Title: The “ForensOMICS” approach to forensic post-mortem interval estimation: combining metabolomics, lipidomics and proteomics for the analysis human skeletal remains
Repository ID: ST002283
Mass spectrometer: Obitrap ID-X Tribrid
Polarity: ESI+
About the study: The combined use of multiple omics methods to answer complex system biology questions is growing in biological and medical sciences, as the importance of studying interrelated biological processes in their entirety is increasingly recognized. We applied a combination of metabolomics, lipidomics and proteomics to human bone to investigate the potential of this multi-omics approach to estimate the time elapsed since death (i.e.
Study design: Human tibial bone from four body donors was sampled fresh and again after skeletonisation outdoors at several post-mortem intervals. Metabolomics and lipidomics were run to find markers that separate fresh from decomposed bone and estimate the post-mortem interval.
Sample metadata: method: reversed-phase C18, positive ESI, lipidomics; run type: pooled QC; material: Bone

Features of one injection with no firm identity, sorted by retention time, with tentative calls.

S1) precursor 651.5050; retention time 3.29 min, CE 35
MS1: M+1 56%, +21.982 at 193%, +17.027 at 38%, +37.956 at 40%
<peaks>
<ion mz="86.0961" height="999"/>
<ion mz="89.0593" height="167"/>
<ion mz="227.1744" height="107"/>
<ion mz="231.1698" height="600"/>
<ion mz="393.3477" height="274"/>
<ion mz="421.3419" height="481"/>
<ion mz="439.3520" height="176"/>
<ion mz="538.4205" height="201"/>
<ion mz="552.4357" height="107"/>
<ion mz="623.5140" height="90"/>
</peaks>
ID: C36H67N4O6+; most likely C36H66N4O6 as [M+H]+. No structure assigned. Class: Peptidomimetics.
Fragment ions: m/z 552.4357 C31H58N3O5+ loss of C5H9NO | m/z 538.4205 C30H56N3O5+ | m/z 439.3520 C25H47N2O4+ | m/z 421.3419 C25H45N2O3+ | m/z 393.3477 C24H45N2O2+ | m/z 231.1698 C11H23N2O3+ | m/z 227.1744 C12H23N2O2+ | m/z 86.0961 C5H12N+

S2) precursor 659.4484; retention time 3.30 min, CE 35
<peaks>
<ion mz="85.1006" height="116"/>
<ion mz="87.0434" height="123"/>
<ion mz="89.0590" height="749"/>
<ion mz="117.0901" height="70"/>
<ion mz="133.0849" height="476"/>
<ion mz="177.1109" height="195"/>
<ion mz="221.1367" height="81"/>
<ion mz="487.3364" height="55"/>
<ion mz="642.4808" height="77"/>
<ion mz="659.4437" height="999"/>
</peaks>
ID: Tentative formulas, best first: C37H64NaO8+ (score 0.36, explains 89%). Low-mass fragments fit 89.0590 C4H9O2+, 87.0434 C4H7O2+, 85.1006 C6H13+. Commonly read as 89.0590 (polyethylene glycol unit), though other structures fit. The spectrum may be mixed.

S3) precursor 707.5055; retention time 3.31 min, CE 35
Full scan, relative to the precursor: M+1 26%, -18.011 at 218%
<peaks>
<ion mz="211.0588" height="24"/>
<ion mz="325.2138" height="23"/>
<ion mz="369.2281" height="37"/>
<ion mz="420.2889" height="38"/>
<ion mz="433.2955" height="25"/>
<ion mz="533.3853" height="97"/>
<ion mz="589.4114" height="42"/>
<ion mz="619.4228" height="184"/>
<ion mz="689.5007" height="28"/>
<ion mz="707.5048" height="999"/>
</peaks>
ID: Tentative composition C39H72NaO9+. This ion alone may not settle the call.
